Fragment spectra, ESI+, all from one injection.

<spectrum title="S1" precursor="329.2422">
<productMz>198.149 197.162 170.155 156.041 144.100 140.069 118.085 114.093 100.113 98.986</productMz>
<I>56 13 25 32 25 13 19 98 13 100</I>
<ion>"C11H20NO2+" "" "C10H20NO+" "" "" "" "" "C6H12NO+" "C6H14N+" ""</ion>
</spectrum>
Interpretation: Tentative composition C17H33N2O4+. The call may need more than this one scan. Estimated probability 0.70. Eluted at 4.4 min.

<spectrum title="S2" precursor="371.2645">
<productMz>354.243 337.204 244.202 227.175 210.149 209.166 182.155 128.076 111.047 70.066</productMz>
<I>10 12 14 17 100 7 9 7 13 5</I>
<ion>"C18H32N3O4+ loss of NH3" "" "C12H26N3O2+ (*NCCCCCCNC(=O)CCCCC(N)=O)" "" "" "C12H21N2O+" "C11H20NO+" "" "" "C4H8N+"</ion>
</spectrum>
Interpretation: Likely N'-[6-[(6-amino-6-oxohexanoyl)amino]hexyl]hexanediamide, NC(=O)CCCCC(=O)NCCCCCCNC(=O)CCCCC(N)=O (C18H34N4O4, [M+H]+). A better scan would help confirm this. Estimated probability 0.71. Eluted at 4.4 min.
Ranked candidates for C18H34N4O4 [M+H]+: N'-[6-[(6-amino-6-oxohexanoyl)amino]hexyl]hexanediamide, NC(=O)CCCCC(=O)NCCCCCCNC(=O)CCCCC(N)=O: 71%; none of these: 29%

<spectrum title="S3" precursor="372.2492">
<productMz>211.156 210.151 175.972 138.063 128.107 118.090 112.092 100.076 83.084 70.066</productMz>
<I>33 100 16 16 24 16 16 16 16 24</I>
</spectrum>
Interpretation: Fragments with one fitting formula: 70.066 C4H8N+. Often a marker: 70.066 (proline immonium); isomers are possible. Eluted at 4.4 min.

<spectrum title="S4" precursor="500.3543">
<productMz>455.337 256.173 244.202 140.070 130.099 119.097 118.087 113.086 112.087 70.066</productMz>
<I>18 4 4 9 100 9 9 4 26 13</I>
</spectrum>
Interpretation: Neutral losses: CH3NO to 455.337. Fragments with one fitting formula: 118.087 C5H12NO2+, 70.066 C4H8N+. Eluted at 4.4 min.

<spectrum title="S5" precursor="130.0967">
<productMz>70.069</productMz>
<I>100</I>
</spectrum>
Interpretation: C5H12N3O+; most likely C5H11N3O as [M+H]+. No structure assigned. Much of the strong signal is not assigned to this ion. Eluted at 4.4 min.

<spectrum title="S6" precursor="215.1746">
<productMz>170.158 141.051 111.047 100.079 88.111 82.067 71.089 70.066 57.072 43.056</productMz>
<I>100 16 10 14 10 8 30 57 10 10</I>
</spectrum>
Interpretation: Tentative composition C11H23N2O2+. The call may need more than this one scan. Much of the strong signal is not assigned to this ion. Eluted at 4.4 min.

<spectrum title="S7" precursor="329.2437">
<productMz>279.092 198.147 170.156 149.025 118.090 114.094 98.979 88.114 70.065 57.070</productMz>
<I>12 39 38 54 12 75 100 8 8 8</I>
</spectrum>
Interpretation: Tentative composition C17H33N2O4+. The call may need more than this one scan. Much of the strong signal is not assigned to this ion. Eluted at 4.4 min.

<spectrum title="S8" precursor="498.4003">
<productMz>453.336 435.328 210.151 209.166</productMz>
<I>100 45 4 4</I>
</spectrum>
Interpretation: No annotation. Eluted at 4.4 min.

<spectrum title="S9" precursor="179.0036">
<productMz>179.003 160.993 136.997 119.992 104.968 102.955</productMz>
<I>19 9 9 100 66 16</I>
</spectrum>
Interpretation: Likely inorganic or metal-containing ion. Estimated probability 0.80. Eluted at 4.4 min.

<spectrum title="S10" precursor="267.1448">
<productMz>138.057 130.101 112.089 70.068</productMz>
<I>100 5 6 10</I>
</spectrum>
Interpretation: Formula candidates: C12H19N4O3+, score 0.72. Top candidate: [M+H]+ of C12H18N4O3. Assuming C12H19N4O3+: main product ions: 138.057 C7H8NO2+, 112.089 C5H10N3+. Eluted at 4.4 min.

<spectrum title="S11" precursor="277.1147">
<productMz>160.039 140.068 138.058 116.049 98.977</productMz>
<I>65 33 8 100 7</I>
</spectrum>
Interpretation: Formula candidates: C12H18N2NaO4+, score 0.10. Eluted at 4.4 min.

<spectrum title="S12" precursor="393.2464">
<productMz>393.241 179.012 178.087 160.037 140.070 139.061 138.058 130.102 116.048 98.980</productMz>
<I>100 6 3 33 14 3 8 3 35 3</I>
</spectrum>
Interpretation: No annotation. Eluted at 4.4 min.

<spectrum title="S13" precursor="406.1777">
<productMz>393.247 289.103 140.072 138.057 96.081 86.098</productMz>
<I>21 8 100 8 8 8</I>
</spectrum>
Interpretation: Fragments with one fitting formula: 86.098 C5H12N+. Formula candidates: C20H28N3O4S+, score 0.11. Eluted at 4.4 min.

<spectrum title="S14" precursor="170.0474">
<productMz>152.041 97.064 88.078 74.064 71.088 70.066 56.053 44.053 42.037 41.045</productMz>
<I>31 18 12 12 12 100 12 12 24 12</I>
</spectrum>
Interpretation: Tentative composition C4H12NO4S+. The call may need more than this one scan. Much of the strong signal is not assigned to this ion. Eluted at 4.5 min.

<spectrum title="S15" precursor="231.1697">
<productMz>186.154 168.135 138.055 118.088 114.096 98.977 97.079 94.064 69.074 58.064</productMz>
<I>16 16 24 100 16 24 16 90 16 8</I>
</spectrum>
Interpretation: Tentative composition C11H23N2O3+. Eluted at 4.5 min.

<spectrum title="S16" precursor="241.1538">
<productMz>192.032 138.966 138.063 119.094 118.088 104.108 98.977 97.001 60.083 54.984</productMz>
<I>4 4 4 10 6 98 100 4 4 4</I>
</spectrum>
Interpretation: Fragments with one fitting formula: 118.088 C5H12NO2+, 104.108 C5H14NO+. Often a marker: 104.108 (choline); isomers are possible. Eluted at 4.5 min.

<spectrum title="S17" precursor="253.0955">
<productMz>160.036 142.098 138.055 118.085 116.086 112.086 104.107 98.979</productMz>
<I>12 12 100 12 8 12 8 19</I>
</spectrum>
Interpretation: C13H14N2NaO2+; most likely C13H14N2O2 as [M+Na]+. No structure assigned. This ion alone may not settle the call. Estimated probability 0.74. Eluted at 4.5 min.

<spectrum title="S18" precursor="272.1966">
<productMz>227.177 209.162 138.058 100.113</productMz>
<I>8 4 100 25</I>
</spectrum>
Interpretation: Ion formula C13H26N3O3+; adduct and structure open. A better scan would help confirm this. Much of the strong signal is not assigned to this ion. Eluted at 4.5 min.

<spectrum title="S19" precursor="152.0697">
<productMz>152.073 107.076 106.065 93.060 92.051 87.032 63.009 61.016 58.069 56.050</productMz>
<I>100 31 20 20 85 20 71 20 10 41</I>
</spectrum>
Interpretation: Neutral losses: CH2O2 to 106.065. Fragments with one fitting formula: 56.050 C3H6N+. Eluted at 4.5 min.

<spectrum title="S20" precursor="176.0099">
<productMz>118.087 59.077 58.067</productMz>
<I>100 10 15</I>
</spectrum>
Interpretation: Ion formula C7H7KNO2+; adduct and structure open. This ion alone may not settle the call. Much of the strong signal is not assigned to this ion. Eluted at 4.5 min.

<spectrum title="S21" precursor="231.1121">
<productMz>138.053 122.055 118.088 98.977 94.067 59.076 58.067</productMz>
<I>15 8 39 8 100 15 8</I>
<ion>"" "" "" "" "C6H8N+" "" "C3H8N+"</ion>
</spectrum>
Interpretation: C13H15N2O2+; most likely C13H14N2O2 as [M+H]+. No structure assigned. Estimated probability 0.80. Eluted at 4.5 min.

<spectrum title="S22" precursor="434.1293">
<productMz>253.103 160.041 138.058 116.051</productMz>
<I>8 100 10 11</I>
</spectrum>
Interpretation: Fragments with one fitting formula: 116.051 C8H6N+. Formula candidates: C14H26N3NaO9P+, score 0.09. Eluted at 4.5 min.

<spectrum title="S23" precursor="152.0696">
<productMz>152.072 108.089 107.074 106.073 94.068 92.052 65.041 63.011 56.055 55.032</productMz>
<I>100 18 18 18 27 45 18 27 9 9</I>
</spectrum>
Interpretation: C8H10NO2+; most likely C8H9NO2 as [M+H]+. No structure assigned. Eluted at 4.5 min.

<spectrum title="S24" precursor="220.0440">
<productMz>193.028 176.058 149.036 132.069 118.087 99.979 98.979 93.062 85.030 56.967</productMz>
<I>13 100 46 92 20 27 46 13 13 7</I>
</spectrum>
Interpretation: Not annotated. Eluted at 4.5 min.

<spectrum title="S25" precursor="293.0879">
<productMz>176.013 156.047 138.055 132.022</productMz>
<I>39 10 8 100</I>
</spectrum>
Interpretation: Formula candidates: C10H18N2O6P+, score 0.14. Eluted at 4.5 min.

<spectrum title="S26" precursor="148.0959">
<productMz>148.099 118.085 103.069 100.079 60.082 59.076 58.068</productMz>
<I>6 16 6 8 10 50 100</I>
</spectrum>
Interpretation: Tentative composition C6H14NO3+. A better scan would help confirm this. Much of the strong signal is not assigned to this ion. Eluted at 4.5 min.

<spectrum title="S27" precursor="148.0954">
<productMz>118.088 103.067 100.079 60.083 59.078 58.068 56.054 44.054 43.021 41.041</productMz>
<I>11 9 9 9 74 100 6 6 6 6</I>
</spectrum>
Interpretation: Tentative composition C6H14NO3+. A better scan would help confirm this. Much of the strong signal is not assigned to this ion. Eluted at 4.5 min.

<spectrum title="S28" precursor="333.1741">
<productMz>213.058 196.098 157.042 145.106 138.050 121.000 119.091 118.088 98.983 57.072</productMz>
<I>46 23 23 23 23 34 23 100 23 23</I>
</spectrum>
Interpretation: Fragments with one fitting formula: 118.088 C5H12NO2+. Eluted at 4.5 min.

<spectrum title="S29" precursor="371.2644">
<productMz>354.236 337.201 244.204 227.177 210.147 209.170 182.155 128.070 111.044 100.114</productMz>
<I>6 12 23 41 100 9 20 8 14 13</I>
<ion>"" "" "C12H26N3O2+ (*NCCCCCCNC(=O)CCCCC(N)=O)" "C12H23N2O2+ (*CCCCCCNC(=O)CCCCC(N)=O)" "C7H20N3O4+" "" "C11H20NO+" "" "" "C6H14N+"</ion>
</spectrum>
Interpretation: Likely N'-[6-[(6-amino-6-oxohexanoyl)amino]hexyl]hexanediamide, NC(=O)CCCCC(=O)NCCCCCCNC(=O)CCCCC(N)=O (C18H34N4O4, [M+H]+). A better scan would help confirm this. Estimated probability 0.71. Eluted at 4.5 min.
Ranked candidates for C18H34N4O4 [M+H]+: N'-[6-[(6-amino-6-oxohexanoyl)amino]hexyl]hexanediamide, NC(=O)CCCCC(=O)NCCCCCCNC(=O)CCCCC(N)=O: 71%; none of these: 29%

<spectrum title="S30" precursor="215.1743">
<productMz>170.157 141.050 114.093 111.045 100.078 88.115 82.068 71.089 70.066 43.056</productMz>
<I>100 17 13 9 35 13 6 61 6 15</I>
<ion>"C10H20NO+ loss of CH3NO" "" "C6H12NO+" "C6H7O2+" "C5H10NO+" "" "" "" "C4H8N+" ""</ion>
</spectrum>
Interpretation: Tentative composition C11H23N2O2+. This ion alone may not settle the call. Estimated probability 0.79. Eluted at 4.5 min.

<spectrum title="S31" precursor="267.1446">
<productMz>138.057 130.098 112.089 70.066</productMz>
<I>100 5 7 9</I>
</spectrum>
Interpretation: Formula candidates: C12H19N4O3+, score 0.76. Top candidate: [M+H]+ of C12H18N4O3. Assuming C12H19N4O3+: fragment formulas: 138.057 C7H8NO2+, 130.098 C5H12N3O+, 112.089 C5H10N3+, 70.066 C4H8N+. Eluted at 4.5 min.

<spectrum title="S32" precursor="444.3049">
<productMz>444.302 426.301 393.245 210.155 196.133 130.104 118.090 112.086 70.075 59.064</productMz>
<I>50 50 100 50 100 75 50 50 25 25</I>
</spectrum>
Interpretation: Neutral losses: H2O to 426.301. Eluted at 4.5 min.

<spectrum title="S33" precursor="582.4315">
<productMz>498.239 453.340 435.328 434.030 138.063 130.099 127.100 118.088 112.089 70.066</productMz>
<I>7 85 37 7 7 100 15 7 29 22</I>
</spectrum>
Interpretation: Fragments with one fitting formula: 118.088 C5H12NO2+, 70.066 C4H8N+. Often a marker: 70.066 (proline immonium); isomers are possible. Formula candidates: C33H60NO7+, score 0.13. Eluted at 4.5 min.

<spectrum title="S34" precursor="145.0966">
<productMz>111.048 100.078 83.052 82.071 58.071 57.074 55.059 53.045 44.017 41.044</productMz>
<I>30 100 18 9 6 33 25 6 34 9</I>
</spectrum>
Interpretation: Tentatively Adipamide, NC(=O)CCCCC(N)=O or a related isomer (C6H12N2O2, [M+H]+). Much of the strong signal is not assigned to this ion. Eluted at 4.5 min.

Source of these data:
Organism: Haliotis discus hannai
Mass spectrometer: ABI Sciex 5600 TripleTOF
Study design: Juvenile Pacific abalone were acclimated at 10 °C or 30 °C for 62 days, then exposed to acute 31 °C heat stress. Hepatopancreas metabolomes were compared before and after heat exposure to study metabolic adaptation to heat.
Material: hepatopancreas
Treatment: 31 °C acute heat for 3 hours
Method: positive ion mode, HILIC
Acclimation: 30 °C for 62 days
Run details: chromatography: HILIC; Acquity UPLC BEH Amide (100 x 2.1mm, 1.7µm)
Data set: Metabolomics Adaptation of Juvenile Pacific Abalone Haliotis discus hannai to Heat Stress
